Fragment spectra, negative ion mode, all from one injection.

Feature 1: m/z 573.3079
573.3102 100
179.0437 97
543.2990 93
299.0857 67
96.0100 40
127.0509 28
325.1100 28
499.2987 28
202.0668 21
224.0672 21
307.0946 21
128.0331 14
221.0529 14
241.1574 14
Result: Neutral losses: CH2O to 543.2990. Fragments with one fitting formula: 96.0100 C4H2NO2-. Retention 398 s.

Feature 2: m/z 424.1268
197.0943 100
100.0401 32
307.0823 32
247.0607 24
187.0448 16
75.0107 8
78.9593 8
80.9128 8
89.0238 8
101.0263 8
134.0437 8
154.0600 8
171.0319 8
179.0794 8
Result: Fragments with one fitting formula: 100.0401 C4H6NO2-, 89.0238 C3H5O3-. Retention 398 s.

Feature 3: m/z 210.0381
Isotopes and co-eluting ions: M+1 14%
88.0414 100 C3H6NO2-
120.0051 100
98.0209 50 C2H5NNaO2-
146.9599 50
Result: Likely N-acetyl-dl-glutamic acid, CC(=O)NC(CCC(=O)O)C(=O)O (C7H11NO5, [M+Na-2H]-). Another ion of the same compound would help confirm this. Retention 396 s.

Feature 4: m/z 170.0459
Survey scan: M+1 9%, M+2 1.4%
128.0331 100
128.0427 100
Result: Ion formula C7H8NO4-; adduct and structure open. A better scan would help confirm this. Much of the strong signal is not assigned to this ion. Retention 395 s.

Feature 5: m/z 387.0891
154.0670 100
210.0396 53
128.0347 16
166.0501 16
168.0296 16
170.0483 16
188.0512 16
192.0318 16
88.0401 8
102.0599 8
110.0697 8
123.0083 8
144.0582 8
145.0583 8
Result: Fragments with one fitting formula: 128.0347 C5H6NO3-, 88.0401 C3H6NO2-. Retention 396 s.

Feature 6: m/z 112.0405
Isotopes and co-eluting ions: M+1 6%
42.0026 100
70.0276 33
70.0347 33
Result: Best ion formula, uncertain: C5H6NO2-. Possibly formed in the source. Much of the strong signal is not assigned to this ion. Retention 400 s.

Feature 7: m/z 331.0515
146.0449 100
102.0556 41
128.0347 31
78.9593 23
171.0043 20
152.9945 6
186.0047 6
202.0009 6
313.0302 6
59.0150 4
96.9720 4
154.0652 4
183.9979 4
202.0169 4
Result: Fragments with one fitting formula: 128.0347 C5H6NO3-, 102.0556 C4H8NO2-. Retention 400 s.

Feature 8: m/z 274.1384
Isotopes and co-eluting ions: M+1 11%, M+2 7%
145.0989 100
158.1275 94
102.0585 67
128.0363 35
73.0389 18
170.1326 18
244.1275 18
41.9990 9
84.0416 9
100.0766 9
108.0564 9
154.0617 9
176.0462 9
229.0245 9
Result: Ion C11H20N3O5-, likely [M-H]- of C11H21N3O5; structure open. Retention 393 s.

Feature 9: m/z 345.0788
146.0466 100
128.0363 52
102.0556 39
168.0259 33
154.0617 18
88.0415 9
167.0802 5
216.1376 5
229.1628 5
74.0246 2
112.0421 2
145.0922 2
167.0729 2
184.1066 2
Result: Fragments with one fitting formula: 102.0556 C4H8NO2-, 88.0415 C3H6NO2-. Retention 398 s.

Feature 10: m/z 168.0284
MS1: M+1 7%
100.0415 100 C4H6NO2- (CHNaO2 lost)
71.7882 20
168.0296 20
Result: Likely glutamic acid, NC(CCC(=O)O)C(=O)O (C5H9NO4, [M+Na-2H]-). Another ion of the same compound would help confirm this. Retention 399 s.

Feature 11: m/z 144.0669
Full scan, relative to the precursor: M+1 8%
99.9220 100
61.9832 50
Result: Ion formula C6H10NO3-; adduct and structure open. A better scan would help confirm this. Much of the strong signal is not assigned to this ion. Retention 395 s.

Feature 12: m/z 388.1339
110.0771 100
211.0795 100 C8H13F2O4-
211.0938 100
259.1402 100
149.0815 50 C6H13O4-
155.0627 50
162.0208 50
195.0520 50 C6H11O7-
Result: Ion C13H21F3N3O7-, likely [M+CF3COO]- of C11H21N3O5; structure open. Another ion of the same compound would help confirm this. Retention 397 s.

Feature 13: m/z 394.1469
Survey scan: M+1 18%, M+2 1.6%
143.0447 100 C5H7N2O3-
173.0573 67 C6H9N2O4-
119.0343 42 C4H7O4-
100.0387 41
59.0161 33
146.0466 26 C5H8NO4-
99.0573 19 C4H7N2O-
101.0263 19
89.0225 15
58.0304 11 C2H4NO-
74.0270 11
128.0411 11
141.0685 11
185.0611 11 C12H9O2-
Result: Ion C14H24N3O10-, likely [M-H]- of C14H25N3O10; structure open. Retention 400 s.
Structure candidates for C14H25N3O10 [M-H]-, most likely first: 0.19 CC(=O)NC1C(OCC(N)C(=O)NC(CO)C(=O)O)OC(CO)C(O)C1O (in silico); 0.81 none of these

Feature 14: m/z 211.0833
110.0727 100 C5H8N3-
81.0468 33 C4H5N2-
73.0414 19 C2H5N2O-
93.0469 15 C5H5N2-
154.0652 11
74.0282 8
78.9543 8
96.9720 8
113.0378 8
67.0279 4
78.9693 4
109.0387 4
149.0780 4
167.0892 4
Result: [M-H]- of C8H12N4O3; a weak lead is Gly-his, NCC(=O)NC(Cc1cnc[nH]1)C(=O)O or something close to it. Retention 398 s.
Structure candidates for C8H12N4O3 [M-H]-, most likely first: 0.52 Gly-his, NCC(=O)NC(Cc1cnc[nH]1)C(=O)O; 0.48 none of these

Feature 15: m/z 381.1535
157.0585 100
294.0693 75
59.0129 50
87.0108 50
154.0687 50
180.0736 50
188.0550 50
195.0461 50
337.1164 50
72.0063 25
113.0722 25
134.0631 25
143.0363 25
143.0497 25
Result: Fragments with one fitting formula: 113.0722 C5H9N2O-, 59.0129 C2H3O2-. Retention 396 s.

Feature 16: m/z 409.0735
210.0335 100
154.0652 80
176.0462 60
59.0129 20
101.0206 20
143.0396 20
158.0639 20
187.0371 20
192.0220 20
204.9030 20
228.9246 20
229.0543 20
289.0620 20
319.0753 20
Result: Candidate ion formulas, none certain: C14H21N2O8S2-, score 0.18. Fragments with one fitting formula: 59.0129 C2H3O2-. Retention 396 s.

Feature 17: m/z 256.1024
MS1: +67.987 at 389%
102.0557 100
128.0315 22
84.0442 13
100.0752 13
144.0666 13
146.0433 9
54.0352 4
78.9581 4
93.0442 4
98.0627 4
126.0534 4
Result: Candidate ion formulas, none certain: C8H18NO8-, score 0.22; C12H18NO3S-, score 0.09. Fragments with one fitting formula: 144.0666 C6H10NO3-, 102.0557 C4H8NO2-. Retention 397 s.

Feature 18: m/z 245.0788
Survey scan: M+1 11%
115.0877 100 C5H11N2O-
88.0441 90
102.0556 63 C4H8NO2-
115.0546 45
74.0294 36
78.9593 36
101.0729 36 C4H9N2O-
71.0129 29 C3H3O2-
73.0389 29
124.0359 29
128.0379 29
167.0438 29
97.0398 21 C4H5N2O-
98.0223 21
Result: Ion C9H13N2O6-, likely [M-H]- of C9H14N2O6; structure open. A better scan would help confirm this. Retention 400 s.
Structure candidates for C9H14N2O6 [M-H]-, most likely first: 0.39 2-[(2-acetamidoacetyl)amino]pentanedioic acid, CC(=O)NCC(=O)NC(CCC(=O)O)C(=O)O; 0.61 none of these

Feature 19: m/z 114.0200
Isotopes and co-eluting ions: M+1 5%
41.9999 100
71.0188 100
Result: Ion formula C4H4NO3-; adduct and structure open. A better scan would help confirm this. Retention 399 s.

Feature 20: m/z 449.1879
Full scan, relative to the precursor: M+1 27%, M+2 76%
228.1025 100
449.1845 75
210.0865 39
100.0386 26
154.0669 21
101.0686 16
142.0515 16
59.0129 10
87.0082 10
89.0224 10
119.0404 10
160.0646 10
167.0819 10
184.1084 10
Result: Fragments with one fitting formula: 87.0082 C3H3O3-, 59.0129 C2H3O2-. Retention 393 s.

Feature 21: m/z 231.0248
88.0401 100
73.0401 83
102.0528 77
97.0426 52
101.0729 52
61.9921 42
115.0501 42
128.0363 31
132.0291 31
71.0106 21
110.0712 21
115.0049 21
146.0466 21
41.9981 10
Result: Fragments with one fitting formula: 88.0401 C3H6NO2-, 73.0401 C2H5N2O-. Retention 398 s.

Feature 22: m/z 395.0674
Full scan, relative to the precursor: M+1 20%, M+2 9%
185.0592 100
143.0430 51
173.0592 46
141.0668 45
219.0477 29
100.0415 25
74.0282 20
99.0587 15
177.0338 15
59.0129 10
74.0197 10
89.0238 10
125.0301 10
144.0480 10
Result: Fragments with one fitting formula: 100.0415 C4H6NO2-, 89.0238 C3H5O3-, 59.0129 C2H3O2-. Retention 400 s.

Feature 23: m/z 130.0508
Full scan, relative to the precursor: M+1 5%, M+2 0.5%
41.9990 100 CNO- (C4H8O2 lost)
58.0293 41 C2H4NO- (C3H4O2 lost)
88.0401 14 C3H6NO2- (C2H2O lost)
41.8734 2
Result: Ion formula C5H8NO3-; adduct and structure open. Likely class: Carboxylic acids and derivatives. Retention 400 s.

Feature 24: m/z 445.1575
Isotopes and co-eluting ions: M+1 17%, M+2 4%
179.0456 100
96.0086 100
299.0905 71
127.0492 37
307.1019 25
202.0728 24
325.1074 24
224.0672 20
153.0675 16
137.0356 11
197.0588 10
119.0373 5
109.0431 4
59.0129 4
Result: Likely metal adduct ion. Retention 398 s.

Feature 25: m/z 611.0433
499.0192 100
111.0167 80
418.1748 80
287.0040 60
305.0173 60
323.0231 60
154.0582 40
210.9999 40
211.0080 40
305.0026 40
158.9183 20
197.0923 20 C9H13N2O3-
254.9342 20
366.9618 20
Result: Best ion formula, uncertain: C18H21N4O16P2-. Retention 396 s.

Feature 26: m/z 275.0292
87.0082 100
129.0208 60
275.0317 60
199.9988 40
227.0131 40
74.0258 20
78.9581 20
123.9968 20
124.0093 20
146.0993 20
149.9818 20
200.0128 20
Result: Candidate ion formulas, none certain: C12H7N2O6-, score 0.13. Fragments with one fitting formula: 87.0082 C3H3O3-, 74.0258 C2H4NO2-. Retention 395 s.

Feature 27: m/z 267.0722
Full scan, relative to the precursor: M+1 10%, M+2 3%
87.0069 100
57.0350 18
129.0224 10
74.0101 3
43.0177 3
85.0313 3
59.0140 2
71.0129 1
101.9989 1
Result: Best ion formula, uncertain: C9H15O9-. Another ion of the same compound would help confirm this. Much of the strong signal is not assigned to this ion. Retention 399 s.

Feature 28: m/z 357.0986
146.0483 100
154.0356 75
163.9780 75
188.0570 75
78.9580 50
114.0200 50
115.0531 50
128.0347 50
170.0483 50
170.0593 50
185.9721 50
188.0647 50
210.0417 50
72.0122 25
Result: Fragments with one fitting formula: 128.0347 C5H6NO3-, 114.0200 C4H4NO3-. Retention 398 s.

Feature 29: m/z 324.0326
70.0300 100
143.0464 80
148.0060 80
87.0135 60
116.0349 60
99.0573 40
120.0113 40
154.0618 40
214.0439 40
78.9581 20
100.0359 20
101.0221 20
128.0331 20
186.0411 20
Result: Fragments with one fitting formula: 116.0349 C4H6NO3-, 99.0573 C4H7N2O-, 70.0300 C3H4NO-. Retention 395 s.

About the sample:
Organism or sample type: Homo sapiens
MS platform: ABI Sciex 6600 TripleTOF
Study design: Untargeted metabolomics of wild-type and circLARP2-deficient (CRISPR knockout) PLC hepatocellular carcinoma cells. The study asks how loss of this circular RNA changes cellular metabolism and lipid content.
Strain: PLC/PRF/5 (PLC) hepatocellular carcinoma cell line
Material: Cultured cells
Genotype: wild type
Sample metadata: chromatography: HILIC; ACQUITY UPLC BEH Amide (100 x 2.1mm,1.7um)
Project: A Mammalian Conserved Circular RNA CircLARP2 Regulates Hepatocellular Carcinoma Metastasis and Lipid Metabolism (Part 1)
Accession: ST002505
